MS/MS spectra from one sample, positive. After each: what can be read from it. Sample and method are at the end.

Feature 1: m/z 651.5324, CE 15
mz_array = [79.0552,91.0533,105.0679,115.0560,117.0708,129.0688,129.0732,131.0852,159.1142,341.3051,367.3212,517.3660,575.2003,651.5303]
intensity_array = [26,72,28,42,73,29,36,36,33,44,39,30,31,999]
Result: Unassigned. RT = 12.0 min

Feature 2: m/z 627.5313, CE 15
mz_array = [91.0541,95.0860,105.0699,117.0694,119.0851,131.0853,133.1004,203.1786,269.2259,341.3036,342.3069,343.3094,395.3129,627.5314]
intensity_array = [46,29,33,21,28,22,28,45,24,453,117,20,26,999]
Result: Ion formula probably C41H71O4+. RT = 12.0 min.
Assigned peaks: 627.5314 C41H71O4+ (precursor); 395.3129 C24H43O4+; 341.3036 C21H41O3+; 269.2259 C20H29+; 203.1786 C15H23+; 133.1004 C10H13+; 131.0853 C10H11+; 119.0851 C9H11+; 117.0694 C9H9+; 105.0699 C8H9+; 95.0860 C7H11+; 91.0541 C7H7+

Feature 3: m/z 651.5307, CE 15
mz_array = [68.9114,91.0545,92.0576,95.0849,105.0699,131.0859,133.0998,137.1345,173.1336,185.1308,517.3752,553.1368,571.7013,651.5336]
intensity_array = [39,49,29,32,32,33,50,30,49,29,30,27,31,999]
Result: Candidate ion formulas, none certain: C38H71N2O6+ (62% of fragment height). RT = 12.0 min

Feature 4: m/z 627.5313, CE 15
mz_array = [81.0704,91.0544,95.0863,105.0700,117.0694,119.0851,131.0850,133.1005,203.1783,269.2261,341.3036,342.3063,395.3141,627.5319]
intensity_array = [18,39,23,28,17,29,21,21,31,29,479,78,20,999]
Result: Ion formula probably C41H71O4+. RT = 12.0 min.
Assigned peaks: 627.5319 C41H71O4+ (precursor); 395.3141 C24H43O4+; 341.3036 C21H41O3+; 269.2261 C20H29+; 203.1783 C15H23+; 133.1005 C10H13+; 131.0850 C10H11+; 119.0851 C9H11+; 105.0700 C8H9+; 95.0863 C7H11+; 91.0544 C7H7+

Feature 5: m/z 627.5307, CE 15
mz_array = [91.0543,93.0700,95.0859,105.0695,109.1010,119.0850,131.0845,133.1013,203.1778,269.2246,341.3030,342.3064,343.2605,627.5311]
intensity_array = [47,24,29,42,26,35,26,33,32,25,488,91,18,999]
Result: Ion formula probably C41H71O4+. RT = 12.0 min.
Assigned peaks: 627.5311 C41H71O4+ (precursor); 341.3030 C21H41O3+; 269.2246 C20H29+; 203.1778 C15H23+; 133.1013 C10H13+; 131.0845 C10H11+; 119.0850 C9H11+; 109.1010 C8H13+; 105.0695 C8H9+; 95.0859 C7H11+; 93.0700 C7H9+; 91.0543 C7H7+

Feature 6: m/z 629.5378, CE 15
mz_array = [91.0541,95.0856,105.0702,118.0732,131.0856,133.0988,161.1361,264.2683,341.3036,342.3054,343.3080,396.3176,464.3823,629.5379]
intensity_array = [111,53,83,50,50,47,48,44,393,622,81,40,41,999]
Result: Not annotated. RT = 12.0 min

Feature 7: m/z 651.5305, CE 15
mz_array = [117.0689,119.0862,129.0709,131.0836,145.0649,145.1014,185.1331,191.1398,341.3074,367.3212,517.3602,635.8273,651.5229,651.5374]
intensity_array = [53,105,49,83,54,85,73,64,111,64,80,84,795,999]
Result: Candidate ion formulas, none certain: C38H71N2O6+ (80% of fragment height). RT = 12.0 min

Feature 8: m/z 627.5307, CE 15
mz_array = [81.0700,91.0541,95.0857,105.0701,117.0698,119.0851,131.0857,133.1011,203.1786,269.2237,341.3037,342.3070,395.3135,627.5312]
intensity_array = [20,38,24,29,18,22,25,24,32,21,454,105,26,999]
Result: Ion formula probably C41H71O4+. RT = 12.0 min.
Assigned peaks: 627.5312 C41H71O4+ (precursor); 395.3135 C24H43O4+; 341.3037 C21H41O3+; 269.2237 C20H29+; 203.1786 C15H23+; 133.1011 C10H13+; 131.0857 C10H11+; 119.0851 C9H11+; 117.0698 C9H9+; 105.0701 C8H9+; 95.0857 C7H11+; 91.0541 C7H7+; 81.0700 C6H9+

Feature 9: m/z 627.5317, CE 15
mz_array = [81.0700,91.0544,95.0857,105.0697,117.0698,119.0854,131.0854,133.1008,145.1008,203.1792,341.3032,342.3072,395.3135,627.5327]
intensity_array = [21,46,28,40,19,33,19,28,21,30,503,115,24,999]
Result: Ion formula probably C41H71O4+. RT = 12.1 min.
Assigned peaks: 627.5327 C41H71O4+ (precursor); 395.3135 C24H43O4+; 341.3032 C21H41O3+; 203.1792 C15H23+; 145.1008 C11H13+; 133.1008 C10H13+; 119.0854 C9H11+; 105.0697 C8H9+; 95.0857 C7H11+; 91.0544 C7H7+; 81.0700 C6H9+

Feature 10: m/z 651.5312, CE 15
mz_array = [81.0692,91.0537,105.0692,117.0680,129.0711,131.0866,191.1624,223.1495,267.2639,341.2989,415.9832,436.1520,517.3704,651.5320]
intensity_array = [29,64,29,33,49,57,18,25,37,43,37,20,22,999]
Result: Candidate ion formulas, none certain: C35H75N2O6S+ (85% of fragment height). RT = 12.1 min

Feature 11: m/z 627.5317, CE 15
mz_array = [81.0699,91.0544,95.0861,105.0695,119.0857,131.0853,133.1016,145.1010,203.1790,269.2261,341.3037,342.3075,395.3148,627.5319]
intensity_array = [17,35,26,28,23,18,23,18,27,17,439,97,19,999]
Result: Ion formula probably C41H71O4+. RT = 12.1 min.
Assigned peaks: 627.5319 C41H71O4+ (precursor); 395.3148 C24H43O4+; 341.3037 C21H41O3+; 203.1790 C15H23+; 145.1010 C11H13+; 133.1016 C10H13+; 131.0853 C10H11+; 119.0857 C9H11+; 105.0695 C8H9+; 95.0861 C7H11+; 91.0544 C7H7+

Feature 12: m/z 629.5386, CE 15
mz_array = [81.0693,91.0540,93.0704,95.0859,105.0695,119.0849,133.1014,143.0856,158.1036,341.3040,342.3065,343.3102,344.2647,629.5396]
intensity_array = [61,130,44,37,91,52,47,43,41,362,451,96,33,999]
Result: Unassigned. RT = 12.1 min

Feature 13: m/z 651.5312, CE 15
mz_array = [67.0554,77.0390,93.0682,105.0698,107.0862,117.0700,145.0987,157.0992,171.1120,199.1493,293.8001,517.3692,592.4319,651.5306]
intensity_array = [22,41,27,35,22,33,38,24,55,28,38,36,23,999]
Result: Unassigned. RT = 12.1 min

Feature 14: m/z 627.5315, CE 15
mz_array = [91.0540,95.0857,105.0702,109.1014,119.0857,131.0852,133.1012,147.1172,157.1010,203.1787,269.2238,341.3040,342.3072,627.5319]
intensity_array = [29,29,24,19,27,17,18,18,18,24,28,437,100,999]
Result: Ion formula probably C41H71O4+. RT = 12.1 min.
Assigned peaks: 627.5319 C41H71O4+ (precursor); 341.3040 C21H41O3+; 269.2238 C20H29+; 203.1787 C15H23+; 157.1010 C12H13+; 147.1172 C11H15+; 133.1012 C10H13+; 119.0857 C9H11+; 109.1014 C8H13+; 105.0702 C8H9+; 95.0857 C7H11+; 91.0540 C7H7+

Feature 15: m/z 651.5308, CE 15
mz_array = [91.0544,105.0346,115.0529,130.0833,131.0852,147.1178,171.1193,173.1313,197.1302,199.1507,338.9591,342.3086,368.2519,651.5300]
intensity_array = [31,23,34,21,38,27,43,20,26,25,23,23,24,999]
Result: Not annotated. RT = 12.1 min

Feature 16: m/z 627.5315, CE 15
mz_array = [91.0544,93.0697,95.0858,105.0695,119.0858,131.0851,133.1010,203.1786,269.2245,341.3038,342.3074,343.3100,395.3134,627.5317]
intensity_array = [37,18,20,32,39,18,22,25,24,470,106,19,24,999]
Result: Ion formula probably C41H71O4+. RT = 12.1 min.
Assigned peaks: 627.5317 C41H71O4+ (precursor); 395.3134 C24H43O4+; 341.3038 C21H41O3+; 269.2245 C20H29+; 203.1786 C15H23+; 133.1010 C10H13+; 119.0858 C9H11+; 105.0695 C8H9+; 95.0858 C7H11+; 91.0544 C7H7+

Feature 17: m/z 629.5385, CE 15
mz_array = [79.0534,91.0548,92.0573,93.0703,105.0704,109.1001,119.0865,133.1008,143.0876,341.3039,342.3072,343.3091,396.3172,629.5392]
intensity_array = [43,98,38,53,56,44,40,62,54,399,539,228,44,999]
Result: Not annotated. RT = 12.1 min

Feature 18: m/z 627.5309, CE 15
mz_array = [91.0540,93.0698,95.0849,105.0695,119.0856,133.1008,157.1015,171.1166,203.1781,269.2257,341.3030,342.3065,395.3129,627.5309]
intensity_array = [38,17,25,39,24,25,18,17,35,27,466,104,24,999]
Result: Ion formula probably C41H71O4+. RT = 12.1 min.
Assigned peaks: 627.5309 C41H71O4+ (precursor); 395.3129 C24H43O4+; 341.3030 C21H41O3+; 269.2257 C20H29+; 203.1781 C15H23+; 133.1008 C10H13+; 119.0856 C9H11+; 105.0695 C8H9+; 95.0849 C7H11+; 91.0540 C7H7+

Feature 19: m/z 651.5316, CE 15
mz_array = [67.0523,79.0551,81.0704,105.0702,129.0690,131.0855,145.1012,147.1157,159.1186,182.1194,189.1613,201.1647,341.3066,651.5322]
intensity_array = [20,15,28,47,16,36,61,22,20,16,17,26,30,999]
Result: Unassigned. RT = 12.1 min

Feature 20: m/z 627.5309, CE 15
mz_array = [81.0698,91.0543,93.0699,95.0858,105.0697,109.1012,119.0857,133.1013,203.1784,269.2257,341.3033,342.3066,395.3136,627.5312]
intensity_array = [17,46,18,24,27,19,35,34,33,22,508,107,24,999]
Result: Ion formula probably C41H71O4+. RT = 12.1 min.
Assigned peaks: 627.5312 C41H71O4+ (precursor); 395.3136 C24H43O4+; 341.3033 C21H41O3+; 269.2257 C20H29+; 203.1784 C15H23+; 133.1013 C10H13+; 119.0857 C9H11+; 105.0697 C8H9+; 95.0858 C7H11+; 91.0543 C7H7+

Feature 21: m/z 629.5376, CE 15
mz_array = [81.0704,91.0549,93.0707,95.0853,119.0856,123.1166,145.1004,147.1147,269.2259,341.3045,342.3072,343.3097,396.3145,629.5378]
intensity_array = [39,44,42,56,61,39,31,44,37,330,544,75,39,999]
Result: No annotation. RT = 12.1 min

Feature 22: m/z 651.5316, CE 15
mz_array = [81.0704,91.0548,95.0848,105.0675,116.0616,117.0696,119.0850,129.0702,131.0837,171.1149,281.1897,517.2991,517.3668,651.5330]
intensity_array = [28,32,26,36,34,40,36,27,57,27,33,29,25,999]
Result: Candidate ion formulas, none certain: C43H71O4+ (77% of fragment height). RT = 12.2 min

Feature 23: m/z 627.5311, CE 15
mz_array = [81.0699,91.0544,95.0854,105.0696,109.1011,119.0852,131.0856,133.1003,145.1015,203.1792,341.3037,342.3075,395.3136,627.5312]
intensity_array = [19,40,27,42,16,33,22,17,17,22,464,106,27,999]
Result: Ion formula probably C41H71O4+. RT = 12.2 min.
Assigned peaks: 627.5312 C41H71O4+ (precursor); 395.3136 C24H43O4+; 341.3037 C21H41O3+; 203.1792 C15H23+; 131.0856 C10H11+; 119.0852 C9H11+; 105.0696 C8H9+; 95.0854 C7H11+; 91.0544 C7H7+; 81.0699 C6H9+

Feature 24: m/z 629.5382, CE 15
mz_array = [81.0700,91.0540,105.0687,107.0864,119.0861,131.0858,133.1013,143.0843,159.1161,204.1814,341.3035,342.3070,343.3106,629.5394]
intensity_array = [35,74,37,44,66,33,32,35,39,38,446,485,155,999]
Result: Unknown. RT = 12.2 min

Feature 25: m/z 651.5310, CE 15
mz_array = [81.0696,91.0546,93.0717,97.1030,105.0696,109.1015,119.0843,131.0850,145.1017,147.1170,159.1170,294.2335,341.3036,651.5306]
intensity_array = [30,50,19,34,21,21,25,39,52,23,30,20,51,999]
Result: Candidate ion formulas, none certain: C35H75N2O6S+ (86% of fragment height). RT = 12.2 min

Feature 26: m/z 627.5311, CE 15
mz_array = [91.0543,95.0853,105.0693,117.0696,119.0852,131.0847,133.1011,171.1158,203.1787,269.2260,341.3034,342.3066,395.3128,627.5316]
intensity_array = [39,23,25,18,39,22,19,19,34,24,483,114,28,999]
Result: Ion formula probably C41H71O4+. RT = 12.2 min.
Assigned peaks: 627.5316 C41H71O4+ (precursor); 395.3128 C24H43O4+; 341.3034 C21H41O3+; 269.2260 C20H29+; 203.1787 C15H23+; 131.0847 C10H11+; 119.0852 C9H11+; 105.0693 C8H9+; 95.0853 C7H11+; 91.0543 C7H7+

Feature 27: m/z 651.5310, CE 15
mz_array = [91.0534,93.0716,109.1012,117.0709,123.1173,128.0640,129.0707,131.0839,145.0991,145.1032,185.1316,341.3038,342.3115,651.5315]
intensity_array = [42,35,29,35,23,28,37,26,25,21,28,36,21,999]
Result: Ion formula probably C43H71O4+. RT = 12.2 min.
Assigned peaks: 651.5315 C43H71O4+ (precursor); 341.3038 C21H41O3+; 185.1316 C14H17+; 145.0991 C11H13+; 131.0839 C10H11+; 129.0707 C10H9+; 123.1173 C9H15+; 117.0709 C9H9+; 109.1012 C8H13+; 91.0534 C7H7+

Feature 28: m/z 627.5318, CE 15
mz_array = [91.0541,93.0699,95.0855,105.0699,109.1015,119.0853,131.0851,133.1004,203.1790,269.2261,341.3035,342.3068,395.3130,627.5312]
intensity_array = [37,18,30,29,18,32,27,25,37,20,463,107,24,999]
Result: Ion formula probably C41H71O4+. RT = 12.2 min.
Assigned peaks: 627.5312 C41H71O4+ (precursor); 395.3130 C24H43O4+; 341.3035 C21H41O3+; 269.2261 C20H29+; 203.1790 C15H23+; 133.1004 C10H13+; 131.0851 C10H11+; 119.0853 C9H11+; 105.0699 C8H9+; 95.0855 C7H11+; 91.0541 C7H7+

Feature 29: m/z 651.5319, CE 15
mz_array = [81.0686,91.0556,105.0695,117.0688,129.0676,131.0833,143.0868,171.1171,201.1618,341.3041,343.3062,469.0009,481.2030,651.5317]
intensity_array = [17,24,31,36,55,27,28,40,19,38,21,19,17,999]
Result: Candidate ion formulas, none certain: C35H75N2O6S+ (87% of fragment height). RT = 12.2 min

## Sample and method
Acquired on: Waters SYNAPT G2-S
